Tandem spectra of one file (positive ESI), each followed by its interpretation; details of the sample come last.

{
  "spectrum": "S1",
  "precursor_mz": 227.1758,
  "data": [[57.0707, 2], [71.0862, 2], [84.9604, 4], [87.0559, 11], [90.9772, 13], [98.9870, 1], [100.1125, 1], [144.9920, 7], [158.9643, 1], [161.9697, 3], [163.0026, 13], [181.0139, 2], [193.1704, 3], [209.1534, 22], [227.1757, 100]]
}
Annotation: Tentative composition C12H23N2O2+. This spectrum alone may not be enough to confirm it. It comes off at 17.6 min.

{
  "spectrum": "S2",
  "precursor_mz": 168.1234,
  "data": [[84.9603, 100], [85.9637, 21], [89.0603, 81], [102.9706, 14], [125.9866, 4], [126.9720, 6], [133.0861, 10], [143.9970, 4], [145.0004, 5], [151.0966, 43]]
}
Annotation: C6H18NO4+; most likely C6H14O4 as [M+NH4]+. No structure assigned. Some main peaks are unassigned, so the spectrum may be mixed. It comes off at 17.6 min.

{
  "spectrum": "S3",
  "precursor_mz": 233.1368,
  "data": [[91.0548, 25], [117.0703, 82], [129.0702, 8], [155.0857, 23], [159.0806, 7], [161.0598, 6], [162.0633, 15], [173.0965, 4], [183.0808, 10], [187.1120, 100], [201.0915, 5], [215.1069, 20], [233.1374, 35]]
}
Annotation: Possibly a dimer of the ion at 117.0703. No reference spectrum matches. Formula: undetermined. Fragments with one fitting formula: 129.0702 C10H9+, 117.0703 C9H9+. It comes off at 17.7 min.

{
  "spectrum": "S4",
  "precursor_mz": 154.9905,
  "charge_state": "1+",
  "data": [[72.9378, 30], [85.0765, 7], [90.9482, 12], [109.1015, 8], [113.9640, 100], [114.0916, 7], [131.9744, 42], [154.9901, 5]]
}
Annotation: Likely inorganic or metal-containing ion. Confidence 0.80. It comes off at 17.7 min.

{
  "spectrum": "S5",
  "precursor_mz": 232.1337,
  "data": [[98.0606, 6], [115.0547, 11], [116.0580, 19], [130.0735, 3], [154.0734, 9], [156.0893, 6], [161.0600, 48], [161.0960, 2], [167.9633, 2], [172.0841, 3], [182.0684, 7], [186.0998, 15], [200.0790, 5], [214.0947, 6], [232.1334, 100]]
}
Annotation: Tentative composition C14H18NO2+. Confidence 0.53. It comes off at 17.7 min.
Fragment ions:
- m/z 232.1334 C14H18NO2+ (precursor)
- m/z 161.0960 C11H13O+
- m/z 161.0600 C10H9O2+
- m/z 115.0547 C9H7+
- m/z 98.0606 C5H8NO+
Chance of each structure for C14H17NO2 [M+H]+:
- Pyrrolidine, 1-(m-methoxycinnamoyl)-, COc1cccc(C=CC(=O)N2CCCC2)c1: 7%
- Piperlotine A, COc1ccc(C=CC(=O)N2CCCC2)cc1: 4%
- something else: 89%

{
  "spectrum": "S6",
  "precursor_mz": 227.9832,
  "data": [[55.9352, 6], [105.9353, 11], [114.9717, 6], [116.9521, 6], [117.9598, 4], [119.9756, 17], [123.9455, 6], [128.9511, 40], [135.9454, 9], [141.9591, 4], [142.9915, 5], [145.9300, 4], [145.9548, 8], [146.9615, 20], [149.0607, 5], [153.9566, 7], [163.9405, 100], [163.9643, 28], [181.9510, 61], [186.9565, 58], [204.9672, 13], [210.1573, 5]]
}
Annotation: Likely inorganic or metal-containing ion. Confidence 0.80. It comes off at 17.7 min.

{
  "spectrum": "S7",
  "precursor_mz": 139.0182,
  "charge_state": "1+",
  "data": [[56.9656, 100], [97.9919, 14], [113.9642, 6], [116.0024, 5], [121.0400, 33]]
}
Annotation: Likely calcium adduct ion: CaC4H7N2O+. Confidence 0.92. It comes off at 17.8 min.

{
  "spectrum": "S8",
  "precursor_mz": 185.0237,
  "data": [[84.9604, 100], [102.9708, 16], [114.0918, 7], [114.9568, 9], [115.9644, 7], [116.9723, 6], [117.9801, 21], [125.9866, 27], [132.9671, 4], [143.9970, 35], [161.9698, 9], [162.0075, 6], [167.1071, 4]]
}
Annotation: Likely inorganic or metal-containing ion. Confidence 0.80. It comes off at 17.8 min.

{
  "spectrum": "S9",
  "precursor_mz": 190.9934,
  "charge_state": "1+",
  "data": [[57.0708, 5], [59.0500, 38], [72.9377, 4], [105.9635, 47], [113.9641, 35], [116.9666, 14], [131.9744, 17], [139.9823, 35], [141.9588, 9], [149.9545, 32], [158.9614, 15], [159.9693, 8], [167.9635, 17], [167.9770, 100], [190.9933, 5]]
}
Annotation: Likely inorganic or metal-containing ion. Confidence 0.80. It comes off at 17.8 min.

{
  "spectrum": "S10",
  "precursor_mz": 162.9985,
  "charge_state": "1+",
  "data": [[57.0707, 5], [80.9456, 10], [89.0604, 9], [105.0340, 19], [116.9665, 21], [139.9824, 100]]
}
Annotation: Likely inorganic or metal-containing ion. Confidence 0.80. It comes off at 17.8 min.

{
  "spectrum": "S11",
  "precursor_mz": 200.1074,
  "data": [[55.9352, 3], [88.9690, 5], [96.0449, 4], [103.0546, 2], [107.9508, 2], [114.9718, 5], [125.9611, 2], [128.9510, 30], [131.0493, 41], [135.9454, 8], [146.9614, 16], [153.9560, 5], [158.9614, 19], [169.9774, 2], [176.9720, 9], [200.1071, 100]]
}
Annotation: Tentative composition C13H14NO+. This spectrum alone may not be enough to confirm it. It comes off at 17.9 min.

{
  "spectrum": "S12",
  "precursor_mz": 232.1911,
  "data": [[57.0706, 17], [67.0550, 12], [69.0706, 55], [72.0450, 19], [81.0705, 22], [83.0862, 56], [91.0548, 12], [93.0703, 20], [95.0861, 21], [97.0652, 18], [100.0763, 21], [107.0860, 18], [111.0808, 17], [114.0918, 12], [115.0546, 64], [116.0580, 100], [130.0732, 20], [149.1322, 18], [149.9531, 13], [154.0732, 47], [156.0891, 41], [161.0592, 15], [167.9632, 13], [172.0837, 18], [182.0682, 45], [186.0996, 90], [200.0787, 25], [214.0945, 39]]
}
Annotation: Tentative composition C12H26NO3+. It comes off at 17.9 min.

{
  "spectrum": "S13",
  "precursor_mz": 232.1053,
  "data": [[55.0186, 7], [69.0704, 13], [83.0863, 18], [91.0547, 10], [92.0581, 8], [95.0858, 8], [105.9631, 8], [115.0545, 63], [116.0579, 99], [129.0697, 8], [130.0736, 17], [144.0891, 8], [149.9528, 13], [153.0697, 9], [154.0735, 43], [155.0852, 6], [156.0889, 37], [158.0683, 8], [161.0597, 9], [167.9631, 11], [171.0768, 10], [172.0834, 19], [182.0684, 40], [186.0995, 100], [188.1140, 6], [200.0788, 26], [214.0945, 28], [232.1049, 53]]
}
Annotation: The ion is C14H15O3+. What was isolated is the M+1 isotope of that ion. It comes off at 17.9 min.

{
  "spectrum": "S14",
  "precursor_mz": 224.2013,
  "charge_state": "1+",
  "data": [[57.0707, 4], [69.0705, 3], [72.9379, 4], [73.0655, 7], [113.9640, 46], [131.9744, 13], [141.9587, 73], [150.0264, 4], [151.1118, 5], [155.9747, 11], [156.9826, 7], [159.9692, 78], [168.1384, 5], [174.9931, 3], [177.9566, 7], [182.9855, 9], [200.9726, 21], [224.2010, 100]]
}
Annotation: The ion is C14H26NO+. Some main peaks are unassigned, so the spectrum may be mixed. It comes off at 17.9 min.

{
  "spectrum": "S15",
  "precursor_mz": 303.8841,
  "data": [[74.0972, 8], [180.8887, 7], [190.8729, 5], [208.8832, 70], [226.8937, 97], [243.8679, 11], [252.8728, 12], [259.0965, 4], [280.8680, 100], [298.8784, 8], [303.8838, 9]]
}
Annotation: Likely inorganic or metal-containing ion. Confidence 0.80. It comes off at 17.9 min.

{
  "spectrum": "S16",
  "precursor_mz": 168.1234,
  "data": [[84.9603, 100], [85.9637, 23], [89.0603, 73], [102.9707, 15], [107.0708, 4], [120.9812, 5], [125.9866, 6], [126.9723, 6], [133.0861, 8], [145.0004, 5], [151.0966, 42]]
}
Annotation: C6H18NO4+; most likely C6H14O4 as [M+NH4]+. No structure assigned. Some main peaks are unassigned, so the spectrum may be mixed. It comes off at 17.9 min.

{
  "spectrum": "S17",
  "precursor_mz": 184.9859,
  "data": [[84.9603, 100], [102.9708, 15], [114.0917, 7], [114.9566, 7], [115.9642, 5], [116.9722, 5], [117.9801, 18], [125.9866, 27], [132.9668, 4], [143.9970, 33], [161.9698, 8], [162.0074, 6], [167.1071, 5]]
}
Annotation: Likely inorganic or metal-containing ion. Confidence 0.80. It comes off at 18.0 min.

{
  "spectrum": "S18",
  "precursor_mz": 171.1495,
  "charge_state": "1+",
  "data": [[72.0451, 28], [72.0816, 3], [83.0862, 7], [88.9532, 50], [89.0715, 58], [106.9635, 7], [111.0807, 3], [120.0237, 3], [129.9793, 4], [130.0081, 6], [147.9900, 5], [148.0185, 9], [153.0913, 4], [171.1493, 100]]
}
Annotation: [M+H]+ of C9H18N2O; best candidate, uncertain: 3-Cyclohexyl-1,1-dimethylurea, CN(C)C(=O)NC1CCCCC1. Confidence 0.52. It comes off at 18.0 min.
Fragment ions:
- m/z 171.1493 C9H19N2O+ (precursor)
- m/z 111.0807 C7H11O+
- m/z 89.0715 C3H9N2O+
- m/z 83.0862 C6H11+
- m/z 72.0816 C4H10N+
- m/z 72.0451 C3H6NO+
Chance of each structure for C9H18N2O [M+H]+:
- 3-Cyclohexyl-1,1-dimethylurea, CN(C)C(=O)NC1CCCCC1: 52%
- something else: 48%

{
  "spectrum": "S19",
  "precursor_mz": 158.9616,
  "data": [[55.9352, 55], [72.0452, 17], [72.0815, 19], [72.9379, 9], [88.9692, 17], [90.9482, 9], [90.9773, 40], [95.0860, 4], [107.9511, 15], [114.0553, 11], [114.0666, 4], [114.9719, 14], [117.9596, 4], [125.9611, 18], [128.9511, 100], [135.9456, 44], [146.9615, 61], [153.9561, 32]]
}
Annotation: Likely inorganic or metal-containing ion. Confidence 0.80. It comes off at 18.0 min.

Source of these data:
Species: Piper sarmentosum
Acquired on: Q Exactive
Sample metadata: material: leaf
Project: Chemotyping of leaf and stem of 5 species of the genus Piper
Keywords: piper
Repository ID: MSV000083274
